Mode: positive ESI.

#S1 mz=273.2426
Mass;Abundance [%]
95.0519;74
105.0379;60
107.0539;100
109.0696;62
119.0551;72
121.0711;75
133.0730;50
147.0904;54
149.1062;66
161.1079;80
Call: Unknown. Elutes at 7.4 min.

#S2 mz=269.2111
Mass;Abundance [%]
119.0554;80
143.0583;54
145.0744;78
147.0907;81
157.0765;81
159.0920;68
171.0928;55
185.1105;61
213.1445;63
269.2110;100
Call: Unassigned. Elutes at 7.4 min.

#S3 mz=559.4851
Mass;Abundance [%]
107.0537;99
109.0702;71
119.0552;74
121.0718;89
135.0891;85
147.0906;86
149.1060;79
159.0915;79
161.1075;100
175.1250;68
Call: By mass alone: 161.1075 C10H13N2+, 159.0915 C10H11N2+. Elutes at 7.5 min.

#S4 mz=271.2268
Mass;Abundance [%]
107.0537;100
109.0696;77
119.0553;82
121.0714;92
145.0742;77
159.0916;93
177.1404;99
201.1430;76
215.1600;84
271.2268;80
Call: No annotation. Elutes at 7.5 min.

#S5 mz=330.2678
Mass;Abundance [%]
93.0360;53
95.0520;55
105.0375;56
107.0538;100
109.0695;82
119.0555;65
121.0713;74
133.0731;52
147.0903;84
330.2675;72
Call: Not annotated. Elutes at 7.6 min.

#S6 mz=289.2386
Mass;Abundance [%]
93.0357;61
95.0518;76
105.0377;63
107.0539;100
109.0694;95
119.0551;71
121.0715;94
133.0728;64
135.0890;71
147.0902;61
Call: Unassigned. Elutes at 7.6 min.

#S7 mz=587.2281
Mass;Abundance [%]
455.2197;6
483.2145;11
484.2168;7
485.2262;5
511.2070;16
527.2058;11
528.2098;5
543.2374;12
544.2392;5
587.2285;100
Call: Neutral losses: CO2 to 543.2374, C2H4O2 to 527.2058. Elutes at 7.6 min.

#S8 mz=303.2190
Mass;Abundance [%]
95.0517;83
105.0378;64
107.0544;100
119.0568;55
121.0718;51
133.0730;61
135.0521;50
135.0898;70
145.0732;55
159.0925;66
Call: Unknown. Elutes at 7.8 min.

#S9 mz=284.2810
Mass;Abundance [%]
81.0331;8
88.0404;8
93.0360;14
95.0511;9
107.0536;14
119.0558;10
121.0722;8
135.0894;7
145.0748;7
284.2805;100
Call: By mass alone: 81.0331 C5H5O+. Elutes at 7.8 min.

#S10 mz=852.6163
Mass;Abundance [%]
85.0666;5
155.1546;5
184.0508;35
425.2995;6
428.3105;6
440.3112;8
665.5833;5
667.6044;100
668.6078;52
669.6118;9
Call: Tentative composition C48H87NO9P+. (p = 0.52). Elutes at 7.9 min.
Peak assignments: m/z 668.6078 C45H80O3+•; m/z 667.6044 C45H79O3+; m/z 665.5833 C38H82O6P+

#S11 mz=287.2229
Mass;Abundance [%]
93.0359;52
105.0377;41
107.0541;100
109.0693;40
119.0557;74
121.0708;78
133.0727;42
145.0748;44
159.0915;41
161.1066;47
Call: By mass alone: 159.0915 C10H11N2+. Elutes at 7.9 min.

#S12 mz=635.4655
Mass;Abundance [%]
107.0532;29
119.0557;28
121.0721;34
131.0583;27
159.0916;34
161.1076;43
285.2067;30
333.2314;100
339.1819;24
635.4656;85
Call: By mass alone: 161.1076 C10H13N2+, 159.0916 C10H11N2+. Elutes at 8.2 min.

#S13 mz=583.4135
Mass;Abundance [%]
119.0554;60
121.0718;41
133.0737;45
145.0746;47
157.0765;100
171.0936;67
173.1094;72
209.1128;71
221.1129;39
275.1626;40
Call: By mass alone: 157.0765 C10H9N2+. Elutes at 8.2 min.

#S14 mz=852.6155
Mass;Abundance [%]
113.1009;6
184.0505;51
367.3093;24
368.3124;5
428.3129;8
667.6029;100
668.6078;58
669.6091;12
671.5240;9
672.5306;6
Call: Tentative composition C48H87NO9P+. (p = 0.52). Elutes at 8.4 min.
Peak assignments: m/z 672.5306 C38H75NO6P+; m/z 668.6078 C45H80O3+•; m/z 667.6029 C45H79O3+; m/z 428.3129 C20H47NO6P+

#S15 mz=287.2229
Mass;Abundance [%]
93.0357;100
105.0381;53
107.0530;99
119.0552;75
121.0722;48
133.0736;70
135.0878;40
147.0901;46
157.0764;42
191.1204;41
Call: By mass alone: 157.0764 C10H9N2+. Elutes at 8.5 min.

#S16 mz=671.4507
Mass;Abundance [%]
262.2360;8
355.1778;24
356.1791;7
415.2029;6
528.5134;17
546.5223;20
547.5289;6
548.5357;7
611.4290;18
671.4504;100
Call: Neutral losses: C2H4O2 to 611.4290. Elutes at 8.6 min.

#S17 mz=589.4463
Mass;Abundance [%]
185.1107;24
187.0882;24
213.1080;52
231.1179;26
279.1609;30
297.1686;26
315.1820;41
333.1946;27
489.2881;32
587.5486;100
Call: No annotation. Elutes at 8.6 min.

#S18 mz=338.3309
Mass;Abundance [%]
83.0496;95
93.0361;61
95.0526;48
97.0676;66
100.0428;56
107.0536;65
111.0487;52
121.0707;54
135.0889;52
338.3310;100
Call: By mass alone: 83.0496 C5H7O+. Elutes at 8.8 min.

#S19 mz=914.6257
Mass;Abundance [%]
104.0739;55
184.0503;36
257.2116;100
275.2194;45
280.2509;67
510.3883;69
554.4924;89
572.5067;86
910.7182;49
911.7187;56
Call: Unknown. Elutes at 8.8 min.

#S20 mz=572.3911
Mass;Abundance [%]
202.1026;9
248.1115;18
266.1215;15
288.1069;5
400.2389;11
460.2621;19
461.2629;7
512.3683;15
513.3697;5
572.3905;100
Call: Neutral losses: C2H4O2 to 512.3683. Elutes at 8.9 min.

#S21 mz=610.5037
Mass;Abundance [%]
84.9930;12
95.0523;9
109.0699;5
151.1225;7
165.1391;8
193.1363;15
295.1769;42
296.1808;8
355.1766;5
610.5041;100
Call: By mass alone: 165.1391 C10H17N2+, 151.1225 C9H15N2+. Elutes at 9.0 min.

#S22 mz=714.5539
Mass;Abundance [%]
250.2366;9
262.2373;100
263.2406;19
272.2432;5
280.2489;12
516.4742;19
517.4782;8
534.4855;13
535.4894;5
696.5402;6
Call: Tentatively the lipid HexCer 34:2;O3 (C40H75NO9, [M+H]+). (p = 0.51). Elutes at 9.0 min.
Peak assignments: m/z 696.5402 C40H74NO8+; m/z 262.2373 C14H32NO3+

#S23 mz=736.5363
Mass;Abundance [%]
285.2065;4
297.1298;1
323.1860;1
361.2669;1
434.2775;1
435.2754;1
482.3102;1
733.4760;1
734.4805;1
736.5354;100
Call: Probably HexCer 34:2;O3, C40H75NO9, as [M+Na]+. Another ion of the same compound would help confirm this. (p = 0.77). Elutes at 9.0 min.
Peak assignments: m/z 736.5354 C40H75NNaO9+ precursor; m/z 323.1860 C18H27O5+; m/z 297.1298 C13H22NaO6+; m/z 285.2065 C16H29O4+

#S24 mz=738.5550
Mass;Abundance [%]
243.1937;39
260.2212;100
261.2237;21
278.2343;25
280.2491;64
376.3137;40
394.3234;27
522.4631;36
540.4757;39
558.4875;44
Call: Unknown. Elutes at 9.1 min.

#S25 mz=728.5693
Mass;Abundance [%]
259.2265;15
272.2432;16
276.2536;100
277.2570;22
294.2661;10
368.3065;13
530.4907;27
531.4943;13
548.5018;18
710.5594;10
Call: Probably HexCer 35:2;O3, C41H77NO9, as [M+H]+. This scan alone may not settle the call. (p = 0.82). Elutes at 9.2 min.
Peak assignments: m/z 548.5018 C35H66NO3+; m/z 368.3065 C26H40O+•; m/z 276.2536 C15H34NO3+; m/z 259.2265 C15H31O3+

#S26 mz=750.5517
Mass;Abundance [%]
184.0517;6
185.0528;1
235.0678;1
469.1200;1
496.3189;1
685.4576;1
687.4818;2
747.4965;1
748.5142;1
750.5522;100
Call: Probably HexCer 35:2;O3, C41H77NO9, as [M+Na]+. Another ion of the same compound would help confirm this. (p = 0.72). Elutes at 9.2 min.
Peak assignments: m/z 750.5522 C41H77NNaO9+ precursor; m/z 184.0517 C12H8O2+•

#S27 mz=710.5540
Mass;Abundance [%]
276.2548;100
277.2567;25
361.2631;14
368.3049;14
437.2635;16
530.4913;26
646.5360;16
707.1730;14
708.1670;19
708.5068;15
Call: Neutral losses: CH2O2 + H2O to 646.5360. Elutes at 9.3 min.

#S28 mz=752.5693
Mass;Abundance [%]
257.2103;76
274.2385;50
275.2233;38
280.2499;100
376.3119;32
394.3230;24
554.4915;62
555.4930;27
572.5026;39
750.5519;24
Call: Neutral losses: C6H12O6 to 572.5026. Elutes at 9.3 min.

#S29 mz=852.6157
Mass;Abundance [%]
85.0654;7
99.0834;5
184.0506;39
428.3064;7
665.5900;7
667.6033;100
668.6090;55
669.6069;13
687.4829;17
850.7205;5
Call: Tentative composition C48H87NO9P+. (p = 0.52). Elutes at 9.4 min.
Peak assignments: m/z 668.6090 C41H83NO3P+; m/z 667.6033 C45H79O3+; m/z 85.0654 C5H9O+

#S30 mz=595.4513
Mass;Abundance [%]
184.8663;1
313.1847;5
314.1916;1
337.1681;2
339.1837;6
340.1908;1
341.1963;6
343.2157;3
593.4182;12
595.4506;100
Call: Not annotated. Elutes at 9.4 min.

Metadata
Organism or sample type: Sarcophyton glaucum
Instrument: maXis
Latitude and longitude as deposited: 7.18 N, 134.36 E
Method: C18 reverse phase, ESI positive, maXis
Extract: dichloromethane-methanol (1:1)
Material: soft coral tissue, dried
Genotype: clade F
Title: Sarcophyton coral samples from Palau
Repository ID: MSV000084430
